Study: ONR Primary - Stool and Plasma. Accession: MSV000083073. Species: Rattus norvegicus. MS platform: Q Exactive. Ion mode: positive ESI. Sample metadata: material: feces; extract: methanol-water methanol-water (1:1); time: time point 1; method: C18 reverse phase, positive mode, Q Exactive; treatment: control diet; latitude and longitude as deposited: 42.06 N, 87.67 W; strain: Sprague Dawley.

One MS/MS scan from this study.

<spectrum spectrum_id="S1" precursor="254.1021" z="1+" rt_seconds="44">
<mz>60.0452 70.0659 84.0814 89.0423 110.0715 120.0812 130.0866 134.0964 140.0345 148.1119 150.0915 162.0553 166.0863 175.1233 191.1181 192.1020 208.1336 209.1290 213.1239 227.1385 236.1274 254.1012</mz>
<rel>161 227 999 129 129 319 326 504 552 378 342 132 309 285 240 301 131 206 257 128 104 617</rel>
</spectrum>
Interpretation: Ion formula probably C12H16NO5+. (p = 0.67).
Peak assignments: 60.0452 C2H6NO+ | 70.0659 C4H8N+ | 84.0814 C5H10N+ | 120.0812 C8H10N+ | 130.0866 C6H12NO2+ | 134.0964 C9H12N+ | 140.0345 C6H6NO3+ | 148.1119 C10H14N+ | 150.0915 C9H12NO+ | 162.0553 C9H8NO2+ loss of C3H8O3 | 166.0863 C9H12NO2+ loss of C3H4O3 | 192.1020 C11H14NO2+ loss of CH2O3 | 254.1012 C12H16NO5+ precursor
